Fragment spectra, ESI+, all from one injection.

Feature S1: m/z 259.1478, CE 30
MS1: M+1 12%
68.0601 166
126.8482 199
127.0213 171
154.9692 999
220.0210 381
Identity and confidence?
Reads as inorganic or metal-containing ion. This scan alone may not settle the call. Eluted at 704 s.

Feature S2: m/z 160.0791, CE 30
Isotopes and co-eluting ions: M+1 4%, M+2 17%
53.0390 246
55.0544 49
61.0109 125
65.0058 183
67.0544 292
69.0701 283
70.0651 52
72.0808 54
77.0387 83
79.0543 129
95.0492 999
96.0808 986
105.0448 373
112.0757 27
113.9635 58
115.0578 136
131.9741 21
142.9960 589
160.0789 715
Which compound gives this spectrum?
Tentatively 6-methylsulfinylhexanenitrile, C[S+]([O-])CCCCCC#N (C7H13NOS, [M+H]+). Eluted at 704 s.
Possible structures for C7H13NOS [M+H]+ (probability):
  6-methylsulfinylhexanenitrile, C[S+]([O-])CCCCCC#N, p=0.52
  6-(methylthio)hexanenitrile oxide, CSCCCCCC#[N+][O-], p=0.07
  something else, p=0.41
Annotated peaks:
  53.0390 = C4H5+
  55.0544 = C4H7+
  61.0109 = C2H5S+ loss of C5H9NO
  65.0058 = CH5OS+ loss of C6H9N
  67.0544 = C5H7+ loss of C2H7NOS
  69.0701 = C5H9+ loss of C2H5NOS
  70.0651 = C4H8N+ loss of C3H6OS
  72.0808 = C4H10N+ loss of C3H4OS
  77.0387 = C6H5+ loss of CH9NOS
  79.0543 = C6H7+ loss of CH7NOS
  95.0492 = C6H7O+ loss of CH7NS
  96.0808 = C6H10N+ loss of CH4OS
  115.0578 = C6H11S+ loss of CH3NO
  160.0789 = precursor

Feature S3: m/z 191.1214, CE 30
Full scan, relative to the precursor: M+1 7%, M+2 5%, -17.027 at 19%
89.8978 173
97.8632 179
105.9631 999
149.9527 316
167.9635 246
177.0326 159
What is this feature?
Reads as inorganic or metal-containing ion. This scan alone may not settle the call. Eluted at 704 s.

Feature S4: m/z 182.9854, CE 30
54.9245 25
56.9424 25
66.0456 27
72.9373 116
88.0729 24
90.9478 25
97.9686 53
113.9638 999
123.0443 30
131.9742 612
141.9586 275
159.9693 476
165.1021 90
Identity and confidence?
Reads as inorganic or metal-containing ion. Eluted at 705 s.

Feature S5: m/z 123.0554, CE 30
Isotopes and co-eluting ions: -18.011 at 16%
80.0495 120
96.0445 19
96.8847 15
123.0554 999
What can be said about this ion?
Tentatively Nicotinamide, NC(=O)c1cccnc1 (C6H6N2O, [M+H]+). Eluted at 705 s.
Possible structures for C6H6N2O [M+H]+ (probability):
  Nicotinamide, NC(=O)c1cccnc1, p=0.60
  Isonicotinamide, NC(=O)c1ccncc1, p=0.12
  something else, p=0.28
Annotated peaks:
  80.0495 = C5H6N+ loss of HNCO
  96.0445 = C5H6NO+ loss of HCN
  123.0554 = precursor

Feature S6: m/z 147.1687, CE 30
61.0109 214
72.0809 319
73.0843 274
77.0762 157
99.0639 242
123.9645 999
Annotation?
The ion is C7H20N3+. What was isolated is the M+1 isotope of that ion. The spectrum may be mixed. Eluted at 705 s.

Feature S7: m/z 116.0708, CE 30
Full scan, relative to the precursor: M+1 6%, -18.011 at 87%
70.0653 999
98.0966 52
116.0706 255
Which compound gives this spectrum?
[M+H]+ of C5H9NO2, probably Proline, O=C(O)C1CCCN1. Likely class: Carboxylic acids and derivatives. Eluted at 705 s.
Possible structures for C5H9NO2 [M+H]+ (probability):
  Proline, O=C(O)C1CCCN1, p=0.80
  something else, p=0.20
Annotated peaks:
  70.0653 = C4H8N+ pyrrolinium (proline/pyrrolidine immonium)
  116.0706 = precursor

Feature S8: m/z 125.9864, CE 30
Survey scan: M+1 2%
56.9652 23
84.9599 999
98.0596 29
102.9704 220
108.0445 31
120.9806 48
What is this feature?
Likely calcium adduct ion: CaC3H4NO2+. Eluted at 705 s.

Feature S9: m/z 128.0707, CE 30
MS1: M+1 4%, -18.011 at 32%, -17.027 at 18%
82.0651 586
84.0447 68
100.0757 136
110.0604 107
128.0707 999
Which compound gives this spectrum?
Ion C6H10NO2+, likely [M+H]+ of C6H9NO2; structure open. Eluted at 705 s.
Annotated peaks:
  82.0651 = C5H8N+ loss of CH2O2
  84.0447 = C4H6NO+ loss of C2H4O
  100.0757 = C5H10NO+ loss of CO
  110.0604 = C6H8NO+ loss of H2O
  128.0707 = precursor

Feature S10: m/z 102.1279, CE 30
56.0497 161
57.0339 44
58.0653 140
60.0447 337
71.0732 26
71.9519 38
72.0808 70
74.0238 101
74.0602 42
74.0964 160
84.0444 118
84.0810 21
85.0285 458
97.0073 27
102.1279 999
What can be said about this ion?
The ion is C6H16N+. The spectrum may be mixed. Eluted at 706 s.

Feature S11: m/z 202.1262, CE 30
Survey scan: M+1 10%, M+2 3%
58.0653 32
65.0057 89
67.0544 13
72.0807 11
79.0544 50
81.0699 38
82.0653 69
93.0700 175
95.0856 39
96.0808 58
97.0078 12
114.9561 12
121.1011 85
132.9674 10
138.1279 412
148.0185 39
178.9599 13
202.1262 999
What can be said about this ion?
[M+H]+ of C10H19NOS, probably 9-methanesulfinylnonanenitrile, C[S+]([O-])CCCCCCCCC#N. Likely class: Sulfoxides. Eluted at 706 s.
Possible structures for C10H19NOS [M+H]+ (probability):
  9-methanesulfinylnonanenitrile, C[S+]([O-])CCCCCCCCC#N, p=0.78
  something else, p=0.22
Annotated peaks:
  58.0653 = C3H8N+
  65.0057 = CH5OS+
  79.0544 = C6H7+
  81.0699 = C6H9+
  82.0653 = C5H8N+
  93.0700 = C7H9+
  95.0856 = C7H11+
  96.0808 = C6H10N+
  121.1011 = C9H13+ loss of CH7NOS
  138.1279 = C9H16N+ loss of CH4OS
  202.1262 = precursor

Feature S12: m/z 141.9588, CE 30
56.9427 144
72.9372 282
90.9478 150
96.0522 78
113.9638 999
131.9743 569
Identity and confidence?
Reads as inorganic or metal-containing ion. Eluted at 706 s.

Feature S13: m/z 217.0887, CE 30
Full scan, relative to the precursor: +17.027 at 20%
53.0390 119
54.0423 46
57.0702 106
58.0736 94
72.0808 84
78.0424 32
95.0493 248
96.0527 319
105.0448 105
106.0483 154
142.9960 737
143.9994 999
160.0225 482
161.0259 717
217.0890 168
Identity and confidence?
Likely magnesium adduct ion: MgC4H16N3O4Na+. Eluted at 706 s.

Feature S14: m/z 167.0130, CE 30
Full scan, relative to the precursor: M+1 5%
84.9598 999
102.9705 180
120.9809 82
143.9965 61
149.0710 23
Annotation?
Reads as inorganic or metal-containing ion. Eluted at 706 s.

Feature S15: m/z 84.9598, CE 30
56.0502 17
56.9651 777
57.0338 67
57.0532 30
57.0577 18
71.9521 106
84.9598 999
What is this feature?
Reads as inorganic or metal-containing ion. Eluted at 706 s.

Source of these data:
Sample origin: Arabidopsis thaliana
Acquired on: Thermo Q Exactive HF hybrid Orbitrap
Material: plant tissue
Method: HILIC amide, positive mode
Study: Arabidopsis Nit1 knockout metabolomics
